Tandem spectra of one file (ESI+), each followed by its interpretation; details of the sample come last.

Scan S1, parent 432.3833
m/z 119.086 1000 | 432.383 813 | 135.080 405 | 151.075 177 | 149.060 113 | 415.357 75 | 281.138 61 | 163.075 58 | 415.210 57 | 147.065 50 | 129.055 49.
Fragment formulas: 135.080 C9H11O+, 119.086 C9H11+. Tentative composition C28H50NO2+. Eluted at 456 s.

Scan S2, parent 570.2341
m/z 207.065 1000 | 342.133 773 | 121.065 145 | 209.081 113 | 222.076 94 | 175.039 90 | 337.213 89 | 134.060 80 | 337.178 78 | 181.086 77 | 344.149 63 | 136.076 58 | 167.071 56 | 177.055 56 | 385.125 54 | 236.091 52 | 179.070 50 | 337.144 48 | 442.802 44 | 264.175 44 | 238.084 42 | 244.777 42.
Tentative composition C30H36NO10+. Eluted at 291 s.

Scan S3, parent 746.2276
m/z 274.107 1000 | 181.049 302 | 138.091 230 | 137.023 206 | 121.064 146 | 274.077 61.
Ranked ion formulas (unconfirmed): C35H40NO17+ (78% of fragment height); C33H41NNaO17+ (78% of fragment height). The first would be C35H36O17 as [M+NH4]+. Assuming C35H40NO17+: main product ions: 274.107 C15H16NO4+, 181.049 C9H9O4+. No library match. Eluted at 299 s.

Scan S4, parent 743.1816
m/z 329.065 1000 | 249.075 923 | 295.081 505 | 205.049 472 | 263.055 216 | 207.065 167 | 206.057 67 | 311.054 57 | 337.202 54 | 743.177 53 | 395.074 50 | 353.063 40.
Ion C35H35O18+, likely [M+H]+ of C35H34O18; structure open. Eluted at 304 s.

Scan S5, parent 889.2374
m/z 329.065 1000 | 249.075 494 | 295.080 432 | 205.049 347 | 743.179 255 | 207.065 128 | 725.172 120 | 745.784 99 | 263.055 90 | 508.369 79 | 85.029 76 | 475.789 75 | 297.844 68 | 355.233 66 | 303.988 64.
Mass differences fit C6H10O4 to 743.179. Tentative composition C41H45O22+. This scan alone may not settle the call. Eluted at 298 s.

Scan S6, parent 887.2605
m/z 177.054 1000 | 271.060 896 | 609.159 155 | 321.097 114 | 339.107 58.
Ion C42H47O21+, likely [M+H]+ of C42H46O21; structure open. Eluted at 293 s.

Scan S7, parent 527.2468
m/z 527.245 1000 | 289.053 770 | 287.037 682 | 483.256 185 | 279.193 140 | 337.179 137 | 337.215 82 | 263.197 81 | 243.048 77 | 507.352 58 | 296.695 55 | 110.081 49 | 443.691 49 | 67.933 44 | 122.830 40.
Mass differences fit CO2 to 483.256. Main product ions: 483.256 C23H40NaO9+, 289.053 C9H14NaO9+, 287.037 C9H12NaO9+. Ion C24H40NaO11+, likely [M+Na]+ of C24H40O11; structure open. Eluted at 306 s.

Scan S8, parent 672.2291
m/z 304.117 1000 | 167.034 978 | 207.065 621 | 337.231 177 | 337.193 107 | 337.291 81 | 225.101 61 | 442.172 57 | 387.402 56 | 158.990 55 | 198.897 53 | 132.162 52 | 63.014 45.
Tentative composition C33H38NO14+. This ion alone may not settle the call. Eluted at 321 s.

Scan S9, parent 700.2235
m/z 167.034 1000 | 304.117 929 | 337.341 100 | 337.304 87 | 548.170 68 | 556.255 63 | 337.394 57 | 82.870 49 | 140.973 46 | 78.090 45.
Ranked ion formulas (unconfirmed): C34H38NO15+ (62% of fragment height). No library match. Eluted at 345 s.

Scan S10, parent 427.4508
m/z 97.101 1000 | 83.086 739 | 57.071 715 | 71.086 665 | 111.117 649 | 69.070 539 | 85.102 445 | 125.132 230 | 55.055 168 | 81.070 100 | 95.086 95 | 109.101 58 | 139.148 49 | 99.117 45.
Ion C28H59O2+, likely [M+H]+ of C28H58O2; structure open. Eluted at 460 s.
Candidates for C28H58O2 [M+H]+, with the chance of each: CCCCCCCCCCCCCC(O)CCCCCCCCCCCCCCO (0.04); CCCCCCCCCCCCC(O)CCCCCCCCCCCCCCCO (0.04); CCCCCCCCCCCCCCCC(O)CCCCCCCCCCCCO (0.03); something else (0.89)

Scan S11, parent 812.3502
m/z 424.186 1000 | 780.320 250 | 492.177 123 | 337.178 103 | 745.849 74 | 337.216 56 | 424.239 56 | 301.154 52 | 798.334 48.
Tentative composition C46H51N3NaO9+. This ion alone may not settle the call. Eluted at 305 s.

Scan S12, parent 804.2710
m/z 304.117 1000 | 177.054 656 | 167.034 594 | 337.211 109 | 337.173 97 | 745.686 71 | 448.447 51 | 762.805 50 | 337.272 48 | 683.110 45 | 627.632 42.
Tentative composition C38H46NO18+. This ion alone may not settle the call. Eluted at 303 s.

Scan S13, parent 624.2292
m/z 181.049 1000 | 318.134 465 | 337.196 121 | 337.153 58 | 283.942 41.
Assigned ions: 337.196 C26H25+, 318.134 C17H20NO5+, 181.049 C9H9O4+. Tentative composition C29H38NO14+. Eluted at 295 s.

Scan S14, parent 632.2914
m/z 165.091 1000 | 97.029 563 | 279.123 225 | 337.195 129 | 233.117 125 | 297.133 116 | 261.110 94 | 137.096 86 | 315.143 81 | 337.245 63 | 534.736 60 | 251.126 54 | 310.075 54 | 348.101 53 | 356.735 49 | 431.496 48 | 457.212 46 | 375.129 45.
Tentative composition C29H46NO14+. Eluted at 317 s.

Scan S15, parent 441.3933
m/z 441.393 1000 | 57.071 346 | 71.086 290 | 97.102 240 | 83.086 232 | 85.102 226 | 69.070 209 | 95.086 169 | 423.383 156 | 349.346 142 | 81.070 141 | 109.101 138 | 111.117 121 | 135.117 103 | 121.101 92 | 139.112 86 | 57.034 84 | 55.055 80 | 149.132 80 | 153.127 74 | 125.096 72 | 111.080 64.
Mass differences fit H2O to 423.383. Tentatively the lipid MG 24:1 (C27H52O4, [M+H]+). Eluted at 475 s.

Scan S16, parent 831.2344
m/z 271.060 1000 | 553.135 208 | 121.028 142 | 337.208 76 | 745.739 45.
Tentative composition C39H43O20+. Eluted at 293 s.

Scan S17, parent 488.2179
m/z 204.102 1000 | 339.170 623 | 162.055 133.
Fragments: 339.170 C20H23N2O3+, 204.102 C12H14NO2+, 162.055 C9H8NO2+. Tentative composition C28H30N3O5+. Eluted at 294 s.

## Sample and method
Species: Piper nigrum
MS platform: Orbitrap Fusion
Setting: botanical garden, adult live plants
Material: stem
Dataset: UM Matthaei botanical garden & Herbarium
